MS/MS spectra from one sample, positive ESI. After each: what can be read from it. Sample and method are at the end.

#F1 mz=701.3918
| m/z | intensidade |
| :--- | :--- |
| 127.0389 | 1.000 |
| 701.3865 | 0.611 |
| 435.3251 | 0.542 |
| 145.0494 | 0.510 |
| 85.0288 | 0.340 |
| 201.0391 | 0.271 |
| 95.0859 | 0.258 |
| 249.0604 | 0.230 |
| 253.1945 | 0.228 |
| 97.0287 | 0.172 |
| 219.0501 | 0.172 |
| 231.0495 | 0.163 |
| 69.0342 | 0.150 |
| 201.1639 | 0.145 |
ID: Ion formula probably C39H57O11+. This scan alone may not settle the call. Confidence 0.82. Retention time: 358 s.
Peaks: 701.3865 C39H57O11+ (precursor); 435.3251 C30H43O2+; 253.1945 C19H25+; 249.0604 C9H13O8+; 231.0495 C9H11O7+; 219.0501 C8H11O7+; 201.1639 C15H21+; 201.0391 C8H9O6+; 145.0494 C6H9O4+; 127.0389 C6H7O3+; 97.0287 C5H5O2+; 95.0859 C7H11+; 85.0288 C4H5O2+; 69.0342 C4H5O+

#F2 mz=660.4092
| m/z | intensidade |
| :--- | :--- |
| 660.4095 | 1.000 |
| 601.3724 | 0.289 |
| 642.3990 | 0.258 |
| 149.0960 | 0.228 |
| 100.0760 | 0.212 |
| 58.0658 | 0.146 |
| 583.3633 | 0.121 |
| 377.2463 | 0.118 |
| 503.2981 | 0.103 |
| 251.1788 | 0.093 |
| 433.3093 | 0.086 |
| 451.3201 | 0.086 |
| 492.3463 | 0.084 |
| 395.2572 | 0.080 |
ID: Ion formula probably C37H58NO9+. Confidence 0.75. Retention time: 356 s.
Peaks: 660.4095 C37H58NO9+ (precursor); 642.3990 C37H56NO8+; 601.3724 C35H53O8+; 583.3633 C35H51O7+; 492.3463 C32H46NO3+; 451.3201 C30H43O3+; 433.3093 C30H41O2+; 395.2572 C26H35O3+; 377.2463 C26H33O2+; 251.1788 C19H23+; 149.0960 C10H13O+; 100.0760 C5H10NO+; 58.0658 C3H8N+

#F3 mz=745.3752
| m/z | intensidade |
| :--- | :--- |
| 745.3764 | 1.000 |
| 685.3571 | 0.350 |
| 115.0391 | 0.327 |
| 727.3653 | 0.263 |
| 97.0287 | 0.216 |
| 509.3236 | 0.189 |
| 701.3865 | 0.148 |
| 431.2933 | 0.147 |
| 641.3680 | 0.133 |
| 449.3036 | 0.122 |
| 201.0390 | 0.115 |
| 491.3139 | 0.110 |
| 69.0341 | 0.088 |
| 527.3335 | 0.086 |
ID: Ion formula probably C38H58NaO13+. This scan alone may not settle the call. Confidence 0.72. Retention time: 365 s.
Possible structures for C38H58O13 [M+Na]+ (probability): Arvenin II, CC(=O)OC(C)(C)CCC(=O)C(C)(O)C1C(O)CC2(C)C3CC=C4C(CC(OC5OC(CO)C(O)C(O)C5O)C(=O)C4(C)C)C3(C)C(=O)CC12C (11%); other (89%)
Peaks: 745.3764 C38H58NaO13+ (precursor); 727.3653 C38H56NaO12+; 701.3865 C37H58NaO11+; 685.3571 C36H54NaO11+; 527.3335 C30H48NaO6+; 509.3236 C30H46NaO5+; 201.0390 C8H9O6+; 115.0391 C5H7O3+; 97.0287 C5H5O2+; 69.0341 C4H5O+

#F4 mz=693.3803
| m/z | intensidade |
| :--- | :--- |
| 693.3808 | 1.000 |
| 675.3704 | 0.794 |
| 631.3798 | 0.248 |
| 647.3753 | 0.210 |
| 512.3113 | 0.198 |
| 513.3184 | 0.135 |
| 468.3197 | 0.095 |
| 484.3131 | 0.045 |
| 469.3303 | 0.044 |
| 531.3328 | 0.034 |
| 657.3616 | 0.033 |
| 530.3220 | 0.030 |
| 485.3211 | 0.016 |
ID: Ion C35H58NaO12+, likely [M+Na]+ of C35H58O12; structure open. Confidence 0.78. Retention time: 363 s.
Peaks: 693.3808 C35H58NaO12+ (precursor); 675.3704 C35H56NaO11+; 647.3753 C34H56NaO10+; 631.3798 C34H56NaO9+; 531.3328 C31H47O7+; 513.3184 C29H46NaO6+; 512.3113 C29H45NaO6+•; 468.3197 C28H45NaO4+•

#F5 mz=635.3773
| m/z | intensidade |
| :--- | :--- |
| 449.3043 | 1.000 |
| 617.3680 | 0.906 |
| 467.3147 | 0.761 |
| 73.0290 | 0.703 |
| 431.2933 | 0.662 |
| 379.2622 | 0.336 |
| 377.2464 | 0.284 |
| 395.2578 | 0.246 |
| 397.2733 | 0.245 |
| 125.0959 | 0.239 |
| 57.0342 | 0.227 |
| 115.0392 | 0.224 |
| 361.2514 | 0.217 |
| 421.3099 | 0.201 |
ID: Ion C35H55O10+, likely [M+H]+ of C35H54O10; structure open. Confidence 0.93. Retention time: 345 s.
Possible structures for C35H54O10 [M+H]+ (probability): CC1CC2OC3(OC2C(C)(C)O)C(O)C2(C)C4=CCC5C(C)(C)C(OC6OCC(O)C(O)C6O)CCC56CC46CC(O)C2(C)C13 (25%); CC1CC2OC3(OC2C(C)(C)O)C1C1(C)CC(O)C24CC25CCC(OC2OCC(O)C(O)C2O)C(C)(C)C5CC=C4C1(C)C3O (in silico) (12%); CC1CC(C(O)C(C)(C)O)OC2(O)C(=O)C3(C)C4=CCC5C(C)(C)C(OC6OCC(O)C(O)C6O)CCC56CC46CCC3(C)C12 (6%); other (57%)
Peaks: 617.3680 C35H53O9+; 467.3147 C30H43O4+; 421.3099 C29H41O2+; 397.2733 C26H37O3+; 395.2578 C26H35O3+; 379.2622 C26H35O2+; 115.0392 C5H7O3+; 73.0290 C3H5O2+; 57.0342 C3H5O+

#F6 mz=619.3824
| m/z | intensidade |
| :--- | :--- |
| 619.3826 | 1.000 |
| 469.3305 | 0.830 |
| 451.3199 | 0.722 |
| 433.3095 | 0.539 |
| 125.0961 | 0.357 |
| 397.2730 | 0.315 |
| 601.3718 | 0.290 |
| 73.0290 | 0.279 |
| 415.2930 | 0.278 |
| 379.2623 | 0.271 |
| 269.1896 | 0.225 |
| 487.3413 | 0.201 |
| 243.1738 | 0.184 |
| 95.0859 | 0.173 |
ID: Tentatively CC1CC2OC3(OC2C(C)(C)O)C1C1(C)CCC24CC25CCC(OC2OCC(O)C(O)C2O)C(C)(C)C5CC=C4C1(C)C3O or a related isomer (C35H54O9, [M+H]+). Likely class: Steroids and steroid derivatives. Confidence 0.55. Retention time: 348 s.
Peaks: 619.3826 C35H55O9+ (precursor); 601.3718 C35H53O8+; 487.3413 C30H47O5+; 469.3305 C30H45O4+; 451.3199 C30H43O3+; 397.2730 C26H37O3+; 379.2623 C26H35O2+; 269.1896 C19H25O+; 243.1738 C17H23O+; 95.0859 C7H11+; 73.0290 C3H5O2+

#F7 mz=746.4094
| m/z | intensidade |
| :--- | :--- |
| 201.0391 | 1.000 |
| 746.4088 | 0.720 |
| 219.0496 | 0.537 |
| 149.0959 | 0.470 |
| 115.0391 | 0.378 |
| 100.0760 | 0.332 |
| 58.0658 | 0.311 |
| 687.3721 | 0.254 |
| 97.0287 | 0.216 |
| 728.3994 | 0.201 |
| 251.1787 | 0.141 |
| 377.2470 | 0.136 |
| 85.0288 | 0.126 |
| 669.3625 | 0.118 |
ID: Ion formula probably C40H60NO12+. This ion alone may not settle the call. Confidence 0.52. Retention time: 373 s.
Peaks: 746.4088 C40H60NO12+ (precursor); 728.3994 C40H58NO11+; 687.3721 C38H55O11+; 669.3625 C38H53O10+; 377.2470 C26H33O2+; 251.1787 C19H23+; 219.0496 C8H11O7+; 201.0391 C8H9O6+; 149.0959 C10H13O+; 115.0391 C5H7O3+; 100.0760 C5H10NO+; 97.0287 C5H5O2+; 85.0288 C4H5O2+; 58.0658 C3H8N+

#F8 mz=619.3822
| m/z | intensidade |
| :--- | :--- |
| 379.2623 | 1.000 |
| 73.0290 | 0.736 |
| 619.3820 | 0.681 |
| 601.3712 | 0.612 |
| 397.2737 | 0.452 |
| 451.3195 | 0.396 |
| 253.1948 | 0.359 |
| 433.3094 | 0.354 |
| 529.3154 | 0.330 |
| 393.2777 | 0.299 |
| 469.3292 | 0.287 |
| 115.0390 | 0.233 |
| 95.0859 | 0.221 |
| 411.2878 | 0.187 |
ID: Tentatively CC1CC2OC3(OC2C(C)(C)O)C1C1(C)CCC24CC25CCC(OC2OCC(O)C(O)C2O)C(C)(C)C5CC=C4C1(C)C3O or a related isomer (C35H54O9, [M+H]+). Confidence 0.52. Retention time: 323 s.
Peaks: 619.3820 C35H55O9+ (precursor); 601.3712 C35H53O8+; 529.3154 C31H45O7+; 469.3292 C30H45O4+; 451.3195 C30H43O3+; 411.2878 C27H39O3+; 397.2737 C26H37O3+; 393.2777 C27H37O2+; 379.2623 C26H35O2+; 253.1948 C19H25+; 115.0390 C5H7O3+; 95.0859 C7H11+; 73.0290 C3H5O2+

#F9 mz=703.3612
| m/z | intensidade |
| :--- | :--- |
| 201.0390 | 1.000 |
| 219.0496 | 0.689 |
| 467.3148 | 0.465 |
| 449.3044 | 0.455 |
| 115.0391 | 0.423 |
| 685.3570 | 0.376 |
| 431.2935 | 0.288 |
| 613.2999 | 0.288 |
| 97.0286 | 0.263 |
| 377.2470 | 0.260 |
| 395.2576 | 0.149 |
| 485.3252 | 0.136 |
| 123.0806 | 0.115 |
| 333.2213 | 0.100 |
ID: Fragments with one fitting formula: 123.0806 C8H11O+, 115.0391 C5H7O3+, 97.0286 C5H5O2+. Retention time: 347 s.

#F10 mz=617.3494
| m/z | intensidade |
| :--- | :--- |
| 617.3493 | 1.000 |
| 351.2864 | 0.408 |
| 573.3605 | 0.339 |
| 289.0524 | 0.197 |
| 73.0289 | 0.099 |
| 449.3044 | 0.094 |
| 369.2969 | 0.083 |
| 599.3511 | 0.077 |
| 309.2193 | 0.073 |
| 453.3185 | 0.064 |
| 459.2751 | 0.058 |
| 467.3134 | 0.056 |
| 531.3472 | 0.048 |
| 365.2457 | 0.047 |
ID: Ion C29H54NaO12+, likely [M+Na]+ of C29H54O12; structure open. This scan alone may not settle the call. Confidence 0.82. Retention time: 344 s.
Peaks: 617.3493 C29H54NaO12+ (precursor); 573.3605 C28H54NaO10+; 459.2751 C27H39O6+; 453.3185 C24H46NaO6+; 369.2969 C20H42NaO4+; 351.2864 C20H40NaO3+; 289.0524 C9H14NaO9+; 73.0289 C3H5O2+

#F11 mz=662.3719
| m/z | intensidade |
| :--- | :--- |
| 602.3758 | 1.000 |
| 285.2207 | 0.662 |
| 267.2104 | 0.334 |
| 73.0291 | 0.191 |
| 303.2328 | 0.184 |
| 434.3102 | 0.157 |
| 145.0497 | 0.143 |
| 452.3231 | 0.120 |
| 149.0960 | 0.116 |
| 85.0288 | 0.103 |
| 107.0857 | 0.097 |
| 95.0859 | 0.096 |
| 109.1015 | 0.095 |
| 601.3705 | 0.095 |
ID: Ion C32H56NO13+, likely [M+NH4]+ of C32H52O13; structure open. Confidence 0.77. Retention time: 335 s.
Peaks: 452.3231 C22H46NO8+; 434.3102 C22H44NO7+; 303.2328 C20H31O2+; 285.2207 C20H29O+; 267.2104 C20H27+; 149.0960 C10H13O+; 145.0497 C6H9O4+; 109.1015 C8H13+; 107.0857 C8H11+; 95.0859 C7H11+; 85.0288 C4H5O2+; 73.0291 C3H5O2+

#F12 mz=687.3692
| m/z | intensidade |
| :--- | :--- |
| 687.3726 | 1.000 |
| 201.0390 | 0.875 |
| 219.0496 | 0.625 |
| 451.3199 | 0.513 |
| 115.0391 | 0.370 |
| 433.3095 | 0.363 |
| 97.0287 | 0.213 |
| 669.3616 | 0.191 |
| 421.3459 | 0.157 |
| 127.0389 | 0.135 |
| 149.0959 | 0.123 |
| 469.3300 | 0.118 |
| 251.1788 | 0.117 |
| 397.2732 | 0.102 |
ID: Ion formula probably C38H55O11+. Confidence 0.76. Retention time: 381 s.
Peaks: 687.3726 C38H55O11+ (precursor); 669.3616 C38H53O10+; 469.3300 C30H45O4+; 451.3199 C30H43O3+; 433.3095 C30H41O2+; 421.3459 C30H45O+; 397.2732 C26H37O3+; 251.1788 C19H23+; 219.0496 C8H11O7+; 201.0390 C8H9O6+; 149.0959 C10H13O+; 127.0389 C6H7O3+; 115.0391 C5H7O3+; 97.0287 C5H5O2+

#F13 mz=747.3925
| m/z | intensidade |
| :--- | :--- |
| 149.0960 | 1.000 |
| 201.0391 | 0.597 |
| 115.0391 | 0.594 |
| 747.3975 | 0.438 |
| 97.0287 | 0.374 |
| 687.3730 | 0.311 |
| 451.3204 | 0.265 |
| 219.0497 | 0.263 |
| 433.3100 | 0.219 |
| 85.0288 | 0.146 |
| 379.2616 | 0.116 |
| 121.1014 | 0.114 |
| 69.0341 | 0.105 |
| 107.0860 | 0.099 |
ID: Ion C40H59O13+, likely [M+H]+ of C40H58O13; structure open. Likely class: Steroids and steroid derivatives. Confidence 0.87. Retention time: 364 s.
Peaks: 747.3975 C40H59O13+ (precursor); 687.3730 C38H55O11+; 451.3204 C30H43O3+; 433.3100 C30H41O2+; 379.2616 C26H35O2+; 219.0497 C8H11O7+; 201.0391 C8H9O6+; 149.0960 C10H13O+; 115.0391 C5H7O3+; 107.0860 C8H11+; 97.0287 C5H5O2+; 85.0288 C4H5O2+; 69.0341 C4H5O+

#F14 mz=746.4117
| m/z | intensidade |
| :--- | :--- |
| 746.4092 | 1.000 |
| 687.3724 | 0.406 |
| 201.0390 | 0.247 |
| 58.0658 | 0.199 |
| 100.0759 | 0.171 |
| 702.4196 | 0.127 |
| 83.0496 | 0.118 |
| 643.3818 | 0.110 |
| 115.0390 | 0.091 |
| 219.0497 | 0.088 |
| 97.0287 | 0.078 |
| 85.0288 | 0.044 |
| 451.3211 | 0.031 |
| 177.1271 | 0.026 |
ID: Ion formula probably C40H60NO12+. This ion alone may not settle the call. Confidence 0.64. Retention time: 334 s.
Peaks: 746.4092 C40H60NO12+ (precursor); 702.4196 C39H60NO10+; 687.3724 C38H55O11+; 643.3818 C37H55O9+; 451.3211 C30H43O3+; 219.0497 C8H11O7+; 201.0390 C8H9O6+; 177.1271 C12H17O+; 115.0390 C5H7O3+; 100.0759 C5H10NO+; 97.0287 C5H5O2+; 85.0288 C4H5O2+; 83.0496 C5H7O+; 58.0658 C3H8N+

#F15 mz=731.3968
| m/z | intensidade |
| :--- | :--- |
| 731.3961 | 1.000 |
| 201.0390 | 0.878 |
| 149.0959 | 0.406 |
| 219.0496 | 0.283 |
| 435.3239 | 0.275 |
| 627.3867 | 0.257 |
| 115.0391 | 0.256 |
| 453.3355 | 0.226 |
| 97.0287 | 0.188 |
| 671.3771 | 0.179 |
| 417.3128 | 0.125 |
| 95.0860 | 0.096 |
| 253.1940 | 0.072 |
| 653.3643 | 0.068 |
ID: Ranked ion formulas (unconfirmed): C33H64O15P+ 0.27; C35H59N2O14+ 0.12. Neutral losses: C2H4O2 to 671.3771. Fragments with one fitting formula: 115.0391 C5H7O3+, 97.0287 C5H5O2+, 95.0860 C7H11+. Retention time: 362 s.

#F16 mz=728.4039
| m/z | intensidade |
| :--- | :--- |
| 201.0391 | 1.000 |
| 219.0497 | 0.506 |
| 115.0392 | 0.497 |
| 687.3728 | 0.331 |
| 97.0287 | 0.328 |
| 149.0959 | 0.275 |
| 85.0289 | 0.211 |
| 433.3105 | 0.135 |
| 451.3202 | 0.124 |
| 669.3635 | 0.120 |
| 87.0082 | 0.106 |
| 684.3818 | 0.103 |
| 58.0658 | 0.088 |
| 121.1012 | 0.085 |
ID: Ranked ion formulas (unconfirmed): C40H58NO11+ 0.11. Fragments with one fitting formula: 115.0392 C5H7O3+, 97.0287 C5H5O2+, 87.0082 C3H3O3+, 85.0289 C4H5O2+, 58.0658 C3H8N+. Retention time: 373 s.

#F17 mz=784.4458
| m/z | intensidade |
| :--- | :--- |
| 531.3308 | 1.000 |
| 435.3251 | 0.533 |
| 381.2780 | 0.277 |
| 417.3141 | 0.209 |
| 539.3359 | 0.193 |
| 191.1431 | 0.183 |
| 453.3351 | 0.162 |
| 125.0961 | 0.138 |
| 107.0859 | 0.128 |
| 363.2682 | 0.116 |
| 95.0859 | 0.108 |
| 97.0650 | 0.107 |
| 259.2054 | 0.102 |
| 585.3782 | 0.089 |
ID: Ion formula probably C40H66NO14+. This scan alone may not settle the call. Confidence 0.56. Retention time: 364 s.
Peaks: 585.3782 C35H53O7+; 531.3308 C31H47O7+; 453.3351 C30H45O3+; 435.3251 C30H43O2+; 417.3141 C30H41O+; 381.2780 C26H37O2+; 363.2682 C26H35O+; 259.2054 C18H27O+; 191.1431 C13H19O+; 107.0859 C8H11+; 97.0650 C6H9O+; 95.0859 C7H11+

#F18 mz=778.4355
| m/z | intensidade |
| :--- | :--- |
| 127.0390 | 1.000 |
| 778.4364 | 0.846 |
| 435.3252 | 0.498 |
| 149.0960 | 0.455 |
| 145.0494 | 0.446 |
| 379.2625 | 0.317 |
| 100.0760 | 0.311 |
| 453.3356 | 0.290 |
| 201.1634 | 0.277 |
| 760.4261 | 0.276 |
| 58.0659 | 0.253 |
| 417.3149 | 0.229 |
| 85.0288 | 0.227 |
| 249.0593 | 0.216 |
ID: Neutral losses: H2O to 760.4261. Fragments with one fitting formula: 100.0760 C5H10NO+, 85.0288 C4H5O2+, 58.0659 C3H8N+. Retention time: 359 s.

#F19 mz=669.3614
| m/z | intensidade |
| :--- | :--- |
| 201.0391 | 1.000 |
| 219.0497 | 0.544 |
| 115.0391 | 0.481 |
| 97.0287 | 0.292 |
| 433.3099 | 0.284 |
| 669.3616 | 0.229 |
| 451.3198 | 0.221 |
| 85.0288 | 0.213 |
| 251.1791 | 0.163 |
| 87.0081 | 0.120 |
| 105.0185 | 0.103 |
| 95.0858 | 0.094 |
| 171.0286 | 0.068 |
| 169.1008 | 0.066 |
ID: Ion formula probably C38H53O10+. This ion alone may not settle the call. Confidence 0.68. Retention time: 381 s.
Peaks: 669.3616 C38H53O10+ (precursor); 451.3198 C30H43O3+; 433.3099 C30H41O2+; 251.1791 C19H23+; 219.0497 C8H11O7+; 201.0391 C8H9O6+; 171.0286 C7H7O5+; 169.1008 C13H13+; 115.0391 C5H7O3+; 105.0185 C3H5O4+; 97.0287 C5H5O2+; 95.0858 C7H11+; 87.0081 C3H3O3+; 85.0288 C4H5O2+

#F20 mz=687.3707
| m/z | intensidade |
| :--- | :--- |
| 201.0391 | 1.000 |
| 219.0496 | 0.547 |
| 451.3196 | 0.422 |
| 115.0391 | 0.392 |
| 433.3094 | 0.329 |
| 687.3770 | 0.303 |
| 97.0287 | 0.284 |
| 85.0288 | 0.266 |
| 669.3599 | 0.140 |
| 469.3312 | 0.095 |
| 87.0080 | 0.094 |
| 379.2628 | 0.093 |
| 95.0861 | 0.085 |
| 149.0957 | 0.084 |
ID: Ion formula probably C38H55O11+. Confidence 0.76. Retention time: 347 s.
Peaks: 687.3770 C38H55O11+ (precursor); 469.3312 C30H45O4+; 451.3196 C30H43O3+; 433.3094 C30H41O2+; 379.2628 C26H35O2+; 219.0496 C8H11O7+; 201.0391 C8H9O6+; 149.0957 C10H13O+; 115.0391 C5H7O3+; 97.0287 C5H5O2+; 95.0861 C7H11+; 87.0080 C3H3O3+; 85.0288 C4H5O2+

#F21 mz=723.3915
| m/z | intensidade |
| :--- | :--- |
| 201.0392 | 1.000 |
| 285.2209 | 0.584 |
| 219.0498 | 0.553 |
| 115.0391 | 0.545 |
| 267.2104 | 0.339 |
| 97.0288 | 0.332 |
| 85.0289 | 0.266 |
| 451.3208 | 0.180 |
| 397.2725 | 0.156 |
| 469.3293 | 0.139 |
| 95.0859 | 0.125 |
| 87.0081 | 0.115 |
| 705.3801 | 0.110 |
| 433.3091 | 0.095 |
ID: Ion C38H59O13+, likely [M+H]+ of C38H58O13; structure open. Likely class: Steroids and steroid derivatives. Confidence 0.84. Retention time: 370 s.
Peaks: 469.3293 C30H45O4+; 451.3208 C30H43O3+; 433.3091 C30H41O2+; 397.2725 C26H37O3+; 285.2209 C20H29O+; 267.2104 C20H27+; 219.0498 C8H11O7+; 201.0392 C8H9O6+; 115.0391 C5H7O3+; 97.0288 C5H5O2+; 95.0859 C7H11+; 87.0081 C3H3O3+; 85.0289 C4H5O2+

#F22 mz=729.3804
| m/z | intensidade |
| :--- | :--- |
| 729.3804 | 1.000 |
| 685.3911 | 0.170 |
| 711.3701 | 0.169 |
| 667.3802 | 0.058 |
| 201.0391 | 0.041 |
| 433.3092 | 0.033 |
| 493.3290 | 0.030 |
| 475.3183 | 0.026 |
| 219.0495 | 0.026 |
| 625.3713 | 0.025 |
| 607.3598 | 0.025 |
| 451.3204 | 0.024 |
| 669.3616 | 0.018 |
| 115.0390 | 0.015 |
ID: Ion C38H58NaO12+, likely [M+Na]+ of C38H58O12; structure open. Confidence 0.80. Retention time: 375 s.
Possible structures for C38H58O12 [M+Na]+ (probability): CC1C2OC(C)(C)C(O)C2(O)OC2CC3(C)C4CCC5C(C)(C)C(OC6OCC(O)C(O)C6OC(=O)CC(=O)O)CCC56CC46CCC3(C)C21 (18%); other (82%)
Peaks: 729.3804 C38H58NaO12+ (precursor); 711.3701 C38H56NaO11+; 685.3911 C37H58NaO10+; 669.3616 C36H54NaO10+; 667.3802 C37H56NaO9+; 607.3598 C35H52NaO7+; 493.3290 C30H46NaO4+; 475.3183 C30H44NaO3+; 219.0495 C8H11O7+; 201.0391 C8H9O6+; 115.0390 C5H7O3+

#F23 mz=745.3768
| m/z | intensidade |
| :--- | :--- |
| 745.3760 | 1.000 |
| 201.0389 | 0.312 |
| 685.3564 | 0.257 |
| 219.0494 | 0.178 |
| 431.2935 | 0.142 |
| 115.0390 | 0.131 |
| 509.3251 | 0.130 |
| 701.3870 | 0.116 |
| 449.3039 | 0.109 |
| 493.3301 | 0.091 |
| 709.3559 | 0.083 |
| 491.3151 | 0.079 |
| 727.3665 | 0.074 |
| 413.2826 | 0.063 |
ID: Ion formula probably C38H58NaO13+. This ion alone may not settle the call. Confidence 0.76. Retention time: 385 s.
Peaks: 745.3760 C38H58NaO13+ (precursor); 727.3665 C38H56NaO12+; 701.3870 C37H58NaO11+; 685.3564 C36H54NaO11+; 413.2826 C28H38NaO+; 219.0494 C8H11O7+; 201.0389 C8H9O6+; 115.0390 C5H7O3+

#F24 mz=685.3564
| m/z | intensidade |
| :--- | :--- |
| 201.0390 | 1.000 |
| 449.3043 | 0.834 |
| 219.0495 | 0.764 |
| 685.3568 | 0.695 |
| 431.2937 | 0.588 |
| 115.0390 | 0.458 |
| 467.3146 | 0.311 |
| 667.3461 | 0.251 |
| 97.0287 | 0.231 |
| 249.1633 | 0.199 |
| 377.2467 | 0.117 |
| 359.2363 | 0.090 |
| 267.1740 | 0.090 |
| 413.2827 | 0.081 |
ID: Ion formula probably C36H54NaO11+. This ion alone may not settle the call. Confidence 0.73. Retention time: 360 s.
Peaks: 685.3568 C36H54NaO11+ (precursor); 667.3461 C36H52NaO10+; 413.2827 C28H38NaO+; 267.1740 C19H23O+; 249.1633 C19H21+; 219.0495 C8H11O7+; 201.0390 C8H9O6+; 115.0390 C5H7O3+; 97.0287 C5H5O2+

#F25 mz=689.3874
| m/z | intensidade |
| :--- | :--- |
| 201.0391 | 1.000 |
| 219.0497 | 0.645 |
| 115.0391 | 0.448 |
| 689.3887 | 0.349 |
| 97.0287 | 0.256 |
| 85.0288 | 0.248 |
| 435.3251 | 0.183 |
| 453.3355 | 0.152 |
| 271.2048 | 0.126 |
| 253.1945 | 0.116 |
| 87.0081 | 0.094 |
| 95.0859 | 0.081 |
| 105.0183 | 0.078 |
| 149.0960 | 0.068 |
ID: Ion formula probably C38H57O11+. Confidence 0.51. Retention time: 383 s.
Peaks: 689.3887 C38H57O11+ (precursor); 453.3355 C30H45O3+; 435.3251 C30H43O2+; 271.2048 C19H27O+; 253.1945 C19H25+; 219.0497 C8H11O7+; 201.0391 C8H9O6+; 149.0960 C10H13O+; 115.0391 C5H7O3+; 105.0183 C3H5O4+; 97.0287 C5H5O2+; 95.0859 C7H11+; 87.0081 C3H3O3+; 85.0288 C4H5O2+

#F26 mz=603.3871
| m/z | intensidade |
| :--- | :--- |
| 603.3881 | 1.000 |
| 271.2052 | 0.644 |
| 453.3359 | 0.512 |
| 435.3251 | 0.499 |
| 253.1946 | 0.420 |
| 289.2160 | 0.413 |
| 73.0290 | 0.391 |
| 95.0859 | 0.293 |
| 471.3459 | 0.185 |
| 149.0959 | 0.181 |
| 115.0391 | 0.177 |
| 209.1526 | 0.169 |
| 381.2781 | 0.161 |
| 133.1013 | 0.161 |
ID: Ion C35H55O8+, likely [M+H]+ of C35H54O8; structure open. Confidence 0.79. Retention time: 359 s.
Peaks: 603.3881 C35H55O8+ (precursor); 471.3459 C30H47O4+; 453.3359 C30H45O3+; 435.3251 C30H43O2+; 381.2781 C26H37O2+; 289.2160 C19H29O2+; 271.2052 C19H27O+; 253.1946 C19H25+; 149.0959 C10H13O+; 133.1013 C10H13+; 115.0391 C5H7O3+; 95.0859 C7H11+; 73.0290 C3H5O2+

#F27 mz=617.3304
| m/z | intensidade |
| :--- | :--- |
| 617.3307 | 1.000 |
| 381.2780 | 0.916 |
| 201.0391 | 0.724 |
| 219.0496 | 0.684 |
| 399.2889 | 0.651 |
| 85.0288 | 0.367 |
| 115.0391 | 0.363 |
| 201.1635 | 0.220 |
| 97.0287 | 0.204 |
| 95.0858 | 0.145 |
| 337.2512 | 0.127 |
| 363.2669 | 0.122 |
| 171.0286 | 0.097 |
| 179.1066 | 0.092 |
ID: Ion formula probably C34H49O10+. Confidence 0.67. Retention time: 375 s.
Peaks: 617.3307 C34H49O10+ (precursor); 399.2889 C26H39O3+; 381.2780 C26H37O2+; 363.2669 C26H35O+; 337.2512 C24H33O+; 219.0496 C8H11O7+; 201.1635 C15H21+; 201.0391 C8H9O6+; 179.1066 C11H15O2+; 171.0286 C7H7O5+; 115.0391 C5H7O3+; 97.0287 C5H5O2+; 95.0858 C7H11+; 85.0288 C4H5O2+

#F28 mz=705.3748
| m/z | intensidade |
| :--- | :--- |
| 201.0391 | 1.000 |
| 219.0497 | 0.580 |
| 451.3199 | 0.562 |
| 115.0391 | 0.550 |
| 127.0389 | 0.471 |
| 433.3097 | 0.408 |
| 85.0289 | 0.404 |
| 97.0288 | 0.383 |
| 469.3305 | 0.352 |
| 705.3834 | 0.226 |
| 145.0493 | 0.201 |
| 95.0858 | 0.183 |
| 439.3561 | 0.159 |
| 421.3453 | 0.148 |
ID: Ranked ion formulas (unconfirmed): C38H58O10P+ 0.11. Fragments with one fitting formula: 115.0391 C5H7O3+, 97.0288 C5H5O2+, 95.0858 C7H11+, 85.0289 C4H5O2+. Retention time: 381 s.

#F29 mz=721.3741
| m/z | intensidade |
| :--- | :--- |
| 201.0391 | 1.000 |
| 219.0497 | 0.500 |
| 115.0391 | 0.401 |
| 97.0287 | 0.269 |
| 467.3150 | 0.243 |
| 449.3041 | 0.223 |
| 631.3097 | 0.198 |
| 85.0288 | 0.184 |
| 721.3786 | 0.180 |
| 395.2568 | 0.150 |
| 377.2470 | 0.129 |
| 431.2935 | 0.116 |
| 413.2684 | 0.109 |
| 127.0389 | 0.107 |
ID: Ion formula probably C38H57O13+. Confidence 0.64. Retention time: 324 s.
Peaks: 721.3786 C38H57O13+ (precursor); 631.3097 C34H47O11+; 467.3150 C30H43O4+; 449.3041 C30H41O3+; 431.2935 C30H39O2+; 413.2684 C26H37O4+; 395.2568 C26H35O3+; 377.2470 C26H33O2+; 219.0497 C8H11O7+; 201.0391 C8H9O6+; 127.0389 C6H7O3+; 115.0391 C5H7O3+; 97.0287 C5H5O2+; 85.0288 C4H5O2+

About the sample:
Organism or sample type: Actaea racemosa
MS platform: Orbitrap Fusion
This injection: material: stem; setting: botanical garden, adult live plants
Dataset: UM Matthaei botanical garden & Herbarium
Keywords: Plant peptides
